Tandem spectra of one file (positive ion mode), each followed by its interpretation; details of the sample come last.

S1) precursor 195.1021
56.9655;324, 58.0659;292, 67.0549;354 = C5H7+, 79.0548;332 = C6H7+, 81.0340;893 = C5H5O+, 81.0704;449 = C6H9+, 89.0602;279, 91.0546;443 = C7H7+, 93.0702;464 = C7H9+, 105.0702;353 = C8H9+, 107.0494;332 = C7H7O+, 113.9639;646, 135.0441;999 = C8H7O2+, 135.0805;417 = C9H11O+
Interpretation: Ion formula probably C11H15O3+. (p = 0.56). tR 2.4 min.

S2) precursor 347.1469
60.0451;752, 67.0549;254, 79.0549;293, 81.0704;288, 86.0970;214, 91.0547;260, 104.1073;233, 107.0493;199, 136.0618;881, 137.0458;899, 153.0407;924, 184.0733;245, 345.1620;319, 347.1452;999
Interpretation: Fragments with one fitting formula: 107.0493 C7H7O+, 104.1073 C5H14NO+, 91.0547 C7H7+, 86.0970 C5H12N+, 81.0704 C6H9+, 79.0549 C6H7+, 67.0549 C5H7+, 60.0451 C2H6NO+. No formula scored well. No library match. tR 2.4 min.

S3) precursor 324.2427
67.0549;77 = C5H7+, 79.0548;63 = C6H7+, 81.0704;85 = C6H9+, 91.0546;79 = C7H7+, 93.0703;75 = C7H9+, 95.0860;61 = C7H11+, 105.0702;57 = C8H9+, 117.0701;45 = C9H9+, 131.0856;50 = C10H11+, 143.0855;44 = C11H11+, 150.1279;45 = C10H16N+ (*c1ccc(N(CC)CC)cc1), 175.1230;180 = C11H15N2+ (*C(=N)c1ccc(N(CC)CC)cc1), 280.1804;175 = C18H22N3+, 324.2429;999 = precursor
Interpretation: Likely 4-[4-(diethylamino)benzenecarboximidoyl]-N,N-diethylaniline, CCN(CC)c1ccc(C(=N)c2ccc(N(CC)CC)cc2)cc1 (C21H29N3, [M+H]+). (p = 0.77). tR 2.7 min.
Chance of each structure for C21H29N3 [M+H]+: 4-[4-(diethylamino)benzenecarboximidoyl]-N,N-diethylaniline, CCN(CC)c1ccc(C(=N)c2ccc(N(CC)CC)cc2)cc1, p=0.77 | something else, p=0.23

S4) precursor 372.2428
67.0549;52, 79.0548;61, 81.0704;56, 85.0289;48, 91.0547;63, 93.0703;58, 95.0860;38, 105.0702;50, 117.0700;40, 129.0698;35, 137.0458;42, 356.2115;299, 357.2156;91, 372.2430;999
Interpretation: Fragments with one fitting formula: 129.0698 C10H9+, 117.0700 C9H9+, 105.0702 C8H9+, 95.0860 C7H11+, 93.0703 C7H9+, 91.0547 C7H7+, 85.0289 C4H5O2+, 81.0704 C6H9+, 79.0548 C6H7+, 67.0549 C5H7+. No formula scored well. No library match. tR 2.7 min.

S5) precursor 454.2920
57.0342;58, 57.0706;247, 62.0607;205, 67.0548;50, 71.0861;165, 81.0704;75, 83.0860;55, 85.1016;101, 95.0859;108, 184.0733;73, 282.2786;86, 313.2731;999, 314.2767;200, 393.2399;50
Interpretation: The ion is C21H45NO7P+. tR 2.8 min.

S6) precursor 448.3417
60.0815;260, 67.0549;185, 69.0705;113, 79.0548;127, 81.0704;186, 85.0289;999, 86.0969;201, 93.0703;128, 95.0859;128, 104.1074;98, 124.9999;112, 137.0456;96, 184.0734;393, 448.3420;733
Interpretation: Fragments with one fitting formula: 104.1074 C5H14NO+, 95.0859 C7H11+, 93.0703 C7H9+, 86.0969 C5H12N+, 85.0289 C4H5O2+, 81.0704 C6H9+, 79.0548 C6H7+, 69.0705 C5H9+, 67.0549 C5H7+, 60.0815 C3H10N+. No formula scored well. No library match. tR 2.9 min.

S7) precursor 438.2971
55.0550;140 = C4H7+, 57.0706;138 = C4H9+, 69.0705;131 = C5H9+, 81.0704;136 = C6H9+, 84.0813;292 = C5H10N+, 85.0289;147 = C4H5O2+, 86.0969;175 = C5H12N+, 95.0859;135 = C7H11+, 184.0733;361 = C5H15NO4P+, 266.2838;999 = C18H36N+, 267.2871;188, 284.2943;484 = C18H38NO+, 420.2870;340 = C21H43NO5P+, 438.2972;714 = precursor
Interpretation: Likely the lipid LPE O-16:1 (C21H44NO6P, [M+H]+). (p = 0.76). tR 2.9 min.

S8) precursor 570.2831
60.0815;137 = C3H10N+, 67.0549;30, 71.0735;55, 86.0969;473 = C5H12N+, 87.1002;34, 91.0546;26, 98.9845;62 = H4O4P+, 104.1073;591 = C5H14NO+, 105.1105;41, 124.9999;300 = C2H6O4P+, 184.0733;999 = C5H15NO4P+, 185.0770;77, 385.2741;23, 568.3394;75
Interpretation: A weak lead: LPS 22:6, C28H44NO9P, [M+H]+. A better scan would help confirm this. (p = 0.51). tR 3.1 min.

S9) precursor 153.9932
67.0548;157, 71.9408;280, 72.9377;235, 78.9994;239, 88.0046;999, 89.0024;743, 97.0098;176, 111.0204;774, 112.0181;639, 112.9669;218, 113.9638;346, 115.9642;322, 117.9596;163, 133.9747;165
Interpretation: No formula scored well. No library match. tR 3.2 min.

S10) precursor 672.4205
57.0706;62 = C4H9+, 60.0815;80 = C3H10N+, 67.0549;77 = C5H7+, 71.0735;60, 71.0861;49 = C5H11+, 81.0704;60 = C6H9+, 86.0969;514 = C5H12N+, 104.1073;51 = C5H14NO+, 124.9999;211, 146.9817;110 = C2H5NaO4P+, 184.0733;999, 489.3584;65, 613.3479;121 = C30H55NaO9P+, 672.4202;64 = precursor
Interpretation: Ion formula probably C33H64NNaO9P+. (p = 0.63). tR 3.2 min.

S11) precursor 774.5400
60.0815;59 = C3H10N+, 67.0549;99 = C5H7+, 79.0548;77 = C6H7+, 81.0704;63 = C6H9+, 86.0969;304 = C5H12N+, 91.0546;79 = C7H7+, 93.0703;62 = C7H9+, 95.0859;48 = C7H11+, 124.9999;214 = C2H6O4P+, 184.0733;999 = C5H15NO4P+, 185.0770;52, 385.2730;205, 386.2765;41, 390.2762;51 = C20H41NO4P+
Interpretation: Ion formula probably C45H77NO7P+. A better scan would help confirm this. (p = 0.86). tR 3.7 min.

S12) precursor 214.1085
81.0452;370 = C4H5N2+, 95.0608;303 = C5H7N2+, 107.0606;368 = C6H7N2+, 110.0716;313 = C5H8N3+, 120.0558;299 = C6H6N3+, 122.0715;350 = C6H8N3+, 134.0713;823 = C7H8N3+, 135.0665;485 = C6H7N4+, 148.0869;367 = C8H10N3+, 149.0819;400 = C7H9N4+, 173.0820;463 = C9H9N4+, 174.0771;410 = C8H8N5+, 175.0978;999 = C9H11N4+, 176.0929;496 = C8H10N5+
Interpretation: Ion formula probably C11H12N5+. This spectrum alone may not be enough to confirm it. (p = 0.84). tR 4.5 min.

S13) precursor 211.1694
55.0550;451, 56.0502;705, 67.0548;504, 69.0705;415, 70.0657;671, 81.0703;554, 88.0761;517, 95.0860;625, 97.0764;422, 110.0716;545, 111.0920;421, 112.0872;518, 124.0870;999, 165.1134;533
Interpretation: Fragments with one fitting formula: 95.0860 C7H11+, 81.0703 C6H9+, 69.0705 C5H9+, 67.0548 C5H7+, 55.0550 C4H7+. No formula scored well. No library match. tR 5.2 min.

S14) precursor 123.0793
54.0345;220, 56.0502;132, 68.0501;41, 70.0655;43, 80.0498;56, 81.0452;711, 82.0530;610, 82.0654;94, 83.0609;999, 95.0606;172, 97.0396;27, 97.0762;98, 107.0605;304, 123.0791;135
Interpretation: Fragments with one fitting formula: 107.0605 C6H7N2+, 95.0606 C5H7N2+, 83.0609 C4H7N2+, 82.0654 C5H8N+, 81.0452 C4H5N2+, 80.0498 C5H6N+, 56.0502 C3H6N+, 54.0345 C3H4N+. No formula scored well. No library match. tR 5.4 min.

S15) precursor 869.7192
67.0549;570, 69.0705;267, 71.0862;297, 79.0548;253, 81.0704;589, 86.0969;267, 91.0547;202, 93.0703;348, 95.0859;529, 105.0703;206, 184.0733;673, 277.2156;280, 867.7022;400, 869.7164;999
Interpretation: Fragments with one fitting formula: 105.0703 C8H9+, 95.0859 C7H11+, 93.0703 C7H9+, 91.0547 C7H7+, 86.0969 C5H12N+, 81.0704 C6H9+, 79.0548 C6H7+, 71.0862 C5H11+, 69.0705 C5H9+, 67.0549 C5H7+. No formula scored well. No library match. tR 5.4 min.

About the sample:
Organism or sample type: Mus musculus
Instrument: Q Exactive
Study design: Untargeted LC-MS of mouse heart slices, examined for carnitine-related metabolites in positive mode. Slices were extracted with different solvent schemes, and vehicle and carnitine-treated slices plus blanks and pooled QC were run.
Latitude and longitude as deposited: 35.19 N, 97.44 W
Extract: methanol-water (1:1)
Method: C8 column, positive mode, Q Exactive
Material: heart slices
Data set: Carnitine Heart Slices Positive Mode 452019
